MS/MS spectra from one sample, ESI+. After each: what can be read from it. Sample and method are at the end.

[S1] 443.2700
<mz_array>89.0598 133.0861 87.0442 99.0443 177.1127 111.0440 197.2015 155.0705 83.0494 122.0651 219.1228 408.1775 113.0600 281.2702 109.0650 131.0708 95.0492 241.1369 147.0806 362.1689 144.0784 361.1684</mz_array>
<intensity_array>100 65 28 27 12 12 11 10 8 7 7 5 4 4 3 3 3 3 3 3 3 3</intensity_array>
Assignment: Small ions: 155.0705 C8H11O3+, 133.0861 C6H13O3+, 111.0440 C6H7O2+, 99.0443 C5H7O2+, 89.0598 C4H9O2+, 87.0442 C4H7O2+, 83.0494 C5H7O+. Possible markers: 133.0861 (polyethylene glycol unit), 89.0598 (polyethylene glycol unit). RT = 5.2 min

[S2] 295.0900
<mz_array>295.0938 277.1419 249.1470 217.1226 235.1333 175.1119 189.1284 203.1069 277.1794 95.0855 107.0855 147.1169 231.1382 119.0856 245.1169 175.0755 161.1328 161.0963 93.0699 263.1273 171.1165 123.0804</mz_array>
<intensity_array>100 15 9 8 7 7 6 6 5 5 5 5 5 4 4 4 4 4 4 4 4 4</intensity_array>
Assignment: Small ions: 95.0855 C7H11+, 93.0699 C7H9+. RT = 7.2 min

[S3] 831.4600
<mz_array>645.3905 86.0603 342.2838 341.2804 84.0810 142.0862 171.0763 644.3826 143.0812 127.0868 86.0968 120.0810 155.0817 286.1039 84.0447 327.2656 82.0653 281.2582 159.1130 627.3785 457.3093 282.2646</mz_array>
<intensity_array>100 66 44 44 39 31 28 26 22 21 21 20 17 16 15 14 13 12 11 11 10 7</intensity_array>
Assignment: Small ions: 171.0763 C7H11N2O3+, 159.1130 C7H15N2O2+, 155.0817 C7H11N2O2+, 143.0812 C6H11N2O2+, 142.0862 C7H12NO2+, 127.0868 C6H11N2O+, 120.0810 C8H10N+, 86.0968 C5H12N+, 86.0603 C4H8NO+, 84.0810 C5H10N+, 84.0447 C4H6NO+, 82.0653 C5H8N+. Possible markers: 120.0810 (phenylalanine immonium), 86.0968 (leucine or isoleucine immonium), 84.0810 (lysine or pipecolate immonium). RT = 7.9 min

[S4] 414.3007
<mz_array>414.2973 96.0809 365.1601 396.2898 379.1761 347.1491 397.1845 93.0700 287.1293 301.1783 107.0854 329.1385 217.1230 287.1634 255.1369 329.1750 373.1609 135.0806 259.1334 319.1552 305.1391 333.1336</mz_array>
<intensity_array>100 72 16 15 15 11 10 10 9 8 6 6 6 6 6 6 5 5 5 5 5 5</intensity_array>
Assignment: Neutral losses: H2O to 396.2898. Formula candidates: C26H40NO3+ 0.83. Assuming C26H40NO3+: assigned ions: 396.2898 C26H38NO2+, 287.1634 C18H23O3+, 259.1334 C16H19O3+, 217.1230 C14H17O2+, 135.0806 C9H11O+, 107.0854 C8H11+, 96.0809 C6H10N+, 93.0700 C7H9+. RT = 8.0 min

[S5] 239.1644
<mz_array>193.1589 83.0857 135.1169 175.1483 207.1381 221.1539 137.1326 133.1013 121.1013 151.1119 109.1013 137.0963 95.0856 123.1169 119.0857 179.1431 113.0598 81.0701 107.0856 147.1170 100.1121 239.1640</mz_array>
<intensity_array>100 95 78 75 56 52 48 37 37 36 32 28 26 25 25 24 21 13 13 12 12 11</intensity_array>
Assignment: Ion C14H23O3+, likely [M+H]+ of C14H22O3; structure open. (p = 0.73). RT = 9.6 min.
Assigned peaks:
m/z 81.0701 C6H9+ loss of C8H14O3
m/z 83.0857 C6H11+ loss of C8H12O3
m/z 95.0856 C7H11+ loss of C7H12O3
m/z 107.0856 C8H11+ loss of C6H12O3
m/z 109.1013 C8H13+ loss of C6H10O3
m/z 113.0598 C6H9O2+ loss of C8H14O
m/z 119.0857 C9H11+ loss of C5H12O3
m/z 121.1013 C9H13+ loss of C5H10O3
m/z 123.1169 C9H15+ loss of C5H8O3
m/z 133.1013 C10H13+ loss of C4H10O3
m/z 135.1169 C10H15+ loss of C4H8O3
m/z 137.0963 C9H13O+ loss of C5H10O2
m/z 137.1326 C10H17+ loss of C4H6O3
m/z 147.1170 C11H15+ loss of C3H8O3
m/z 151.1119 C10H15O+ loss of C4H8O2
m/z 175.1483 C13H19+ loss of CH2O2 + H2O
m/z 179.1431 C12H19O+ loss of C2H4O2
m/z 193.1589 C13H21O+ loss of CH2O2
m/z 207.1381 C13H19O2+ loss of CH4O
m/z 221.1539 C14H21O2+ loss of H2O
m/z 239.1640 C14H23O3+ (precursor)

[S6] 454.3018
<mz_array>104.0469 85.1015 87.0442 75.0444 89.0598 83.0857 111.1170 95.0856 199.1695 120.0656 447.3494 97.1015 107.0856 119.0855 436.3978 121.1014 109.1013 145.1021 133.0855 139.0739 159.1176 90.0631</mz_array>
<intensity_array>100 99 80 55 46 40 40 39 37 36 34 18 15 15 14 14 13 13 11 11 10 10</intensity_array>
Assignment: Formula candidates: C21H44NO9+ 0.77. The first would be C21H40O9 as [M+NH4]+. Assuming C21H44NO9+: fragments: 199.1695 C12H23O2+, 159.1176 C12H15+, 145.1021 C11H13+, 133.0855 C6H13O3+, 121.1014 C9H13+, 119.0855 C9H11+, 111.1170 C8H15+, 109.1013 C8H13+, 107.0856 C8H11+, 97.1015 C7H13+, 95.0856 C7H11+, 89.0598 C4H9O2+, 87.0442 C4H7O2+, 85.1015 C6H13+, 83.0857 C6H11+, 75.0444 C3H7O2+. RT = 11.1 min

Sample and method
Source given for the study: environmental samples
MS platform: Q Exactive
Material: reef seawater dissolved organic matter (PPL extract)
Setting: coral reef, Moorea
Extract: solid-phase extraction (PPL)
Data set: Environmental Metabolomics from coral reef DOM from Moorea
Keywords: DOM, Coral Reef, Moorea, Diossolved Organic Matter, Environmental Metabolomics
